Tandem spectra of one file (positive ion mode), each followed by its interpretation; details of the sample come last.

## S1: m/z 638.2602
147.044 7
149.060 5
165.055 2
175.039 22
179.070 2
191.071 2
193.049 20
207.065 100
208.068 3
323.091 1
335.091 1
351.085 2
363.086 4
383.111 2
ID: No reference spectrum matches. No formula scored well. RT 5.6 min.

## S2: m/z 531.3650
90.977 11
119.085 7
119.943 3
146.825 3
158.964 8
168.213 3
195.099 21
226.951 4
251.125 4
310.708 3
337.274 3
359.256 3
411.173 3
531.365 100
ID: Likely formula C30H52O6 ([M+Na]+, ion C30H52NaO6+). RT 9.7 min.

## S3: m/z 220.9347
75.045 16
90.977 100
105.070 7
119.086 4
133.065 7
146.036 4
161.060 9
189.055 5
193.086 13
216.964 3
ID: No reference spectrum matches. No formula scored well. RT 7.1 min.

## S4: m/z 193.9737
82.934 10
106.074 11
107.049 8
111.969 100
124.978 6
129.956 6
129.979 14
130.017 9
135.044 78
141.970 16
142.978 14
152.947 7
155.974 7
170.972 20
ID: Likely inorganic or metal-containing ion. Confidence 0.80. RT 14.2 min.

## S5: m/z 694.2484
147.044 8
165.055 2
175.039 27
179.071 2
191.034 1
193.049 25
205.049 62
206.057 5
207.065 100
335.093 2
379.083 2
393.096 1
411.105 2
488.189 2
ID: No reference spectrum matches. No formula scored well. RT 5.5 min.

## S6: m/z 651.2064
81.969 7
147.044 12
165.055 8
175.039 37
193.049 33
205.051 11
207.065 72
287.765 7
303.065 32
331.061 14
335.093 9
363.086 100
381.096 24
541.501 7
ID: Likely formula C34H34O13 ([M+H]+, ion C34H35O13+). Another ion of the same compound would help confirm this. Confidence 0.77. RT 5.4 min.
Fragment ions: 335.093 C20H15O5+ | 331.061 C20H11O5+ | 303.065 C19H11O4+ | 207.065 C11H11O4+ | 205.051 C11H9O4+ | 193.049 C10H9O4+ | 175.039 C10H7O3+ | 165.055 C9H9O3+ | 147.044 C9H7O2+

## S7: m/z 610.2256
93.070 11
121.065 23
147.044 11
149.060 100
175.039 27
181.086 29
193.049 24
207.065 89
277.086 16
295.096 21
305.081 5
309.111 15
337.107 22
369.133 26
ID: Likely formula C32H32O11 ([M+NH4]+, ion C32H36NO11+). Confidence 0.78. RT 5.5 min.
Fragment ions: 369.133 C21H21O6+ | 337.107 C20H17O5+ | 305.081 C19H13O4+ | 295.096 C18H15O4+ | 277.086 C18H13O3+ | 207.065 C11H11O4+ | 193.049 C10H9O4+ | 181.086 C10H13O3+ | 175.039 C10H7O3+ | 149.060 C9H9O2+ | 147.044 C9H7O2+ | 121.065 C8H9O+ | 93.070 C7H9+

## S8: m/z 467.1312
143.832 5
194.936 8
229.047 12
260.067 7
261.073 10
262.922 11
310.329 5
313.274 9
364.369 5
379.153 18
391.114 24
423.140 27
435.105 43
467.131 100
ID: Likely formula C23H24O9 ([M+Na]+, ion C23H24NaO9+). RT 6.3 min.

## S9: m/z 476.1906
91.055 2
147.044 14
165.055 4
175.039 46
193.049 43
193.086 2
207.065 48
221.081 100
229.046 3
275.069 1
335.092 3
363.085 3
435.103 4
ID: Tentative composition C24H30NO9+. Confidence 0.53. RT 5.4 min.
Fragment ions: 221.081 C12H13O4+ | 207.065 C11H11O4+ | 193.049 C10H9O4+ | 175.039 C10H7O3+ | 165.055 C9H9O3+ | 147.044 C9H7O2+

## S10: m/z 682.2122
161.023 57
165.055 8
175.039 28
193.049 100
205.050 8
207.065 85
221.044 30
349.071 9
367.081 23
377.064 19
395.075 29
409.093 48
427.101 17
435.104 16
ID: Likely formula C34H32O14 ([M+NH4]+, ion C34H36NO14+). Another ion of the same compound would help confirm this. Confidence 0.74. RT 5.4 min.
Fragment ions: 409.093 C22H17O8+ | 367.081 C20H15O7+ | 349.071 C20H13O6+ | 221.044 C11H9O5+ | 207.065 C11H11O4+ | 205.050 C11H9O4+ | 193.049 C10H9O4+ | 175.039 C10H7O3+ | 165.055 C9H9O3+ | 161.023 C9H5O3+

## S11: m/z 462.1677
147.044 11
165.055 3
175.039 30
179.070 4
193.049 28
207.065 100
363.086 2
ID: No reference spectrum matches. Tentative formulas, best first: C23H29NO7P+, score 0.70; C24H29ClNO6+, score 0.15. Top candidate: [M+H]+ of C23H28NO7P. If C23H29NO7P+: fragment formulas: 207.065 C11H11O4+, 193.049 C10H9O4+, 175.039 C10H7O3+, 147.044 C9H7O2+. RT 5.3 min.

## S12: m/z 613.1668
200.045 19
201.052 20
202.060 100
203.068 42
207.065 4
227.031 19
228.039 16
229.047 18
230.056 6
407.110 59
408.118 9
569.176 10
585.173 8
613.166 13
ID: Tentative composition C32H30NaO11+. Another ion of the same compound would help confirm this. Confidence 0.50. RT 5.4 min.
Fragment ions: 613.166 C32H30NaO11+ precursor | 585.173 C31H30NaO10+ (CO lost) | 407.110 C21H20NaO7+ | 229.047 C11H10NaO4+ | 228.039 C11H9NaO4+• | 207.065 C11H11O4+ | 203.068 C10H12NaO3+ | 202.060 C10H11NaO3+• | 201.052 C10H10NaO3+ | 200.045 C10H9NaO3+•

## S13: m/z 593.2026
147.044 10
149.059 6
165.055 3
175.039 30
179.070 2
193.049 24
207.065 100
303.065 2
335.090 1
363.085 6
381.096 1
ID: Tentative composition C32H33O11+. Another ion of the same compound would help confirm this. Confidence 0.55. RT 5.5 min.
Fragment ions: 207.065 C11H11O4+ | 193.049 C10H9O4+ | 175.039 C10H7O3+ | 149.059 C9H9O2+ | 147.044 C9H7O2+

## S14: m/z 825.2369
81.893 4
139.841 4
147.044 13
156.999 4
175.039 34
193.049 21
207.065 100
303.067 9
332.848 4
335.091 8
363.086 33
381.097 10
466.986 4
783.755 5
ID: Tentative composition C44H41O16+. Confidence 0.66. RT 6.2 min.
Fragment ions: 381.097 C21H17O7+ | 363.086 C21H15O6+ | 303.067 C19H11O4+ | 207.065 C11H11O4+ | 193.049 C10H9O4+ | 175.039 C10H7O3+ | 147.044 C9H7O2+

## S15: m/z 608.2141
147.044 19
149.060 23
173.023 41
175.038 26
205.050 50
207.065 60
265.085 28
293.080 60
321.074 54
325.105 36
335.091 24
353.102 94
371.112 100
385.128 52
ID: Likely formula C32H30O11 ([M+NH4]+, ion C32H34NO11+). Confidence 0.89. RT 5.3 min.
Fragment ions: 385.128 C21H21O7+ | 371.112 C20H19O7+ | 335.091 C20H15O5+ | 207.065 C11H11O4+ | 205.050 C11H9O4+ | 175.038 C10H7O3+ | 149.060 C9H9O2+ | 147.044 C9H7O2+

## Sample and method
Source: Stachytarpheta cayennensis
Acquired on: Q Exactive
Extract: methanol-water (4:1)
Method: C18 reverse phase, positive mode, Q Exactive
Material: plant
Latitude and longitude as deposited: 21.63 N, 158.04 W
Title: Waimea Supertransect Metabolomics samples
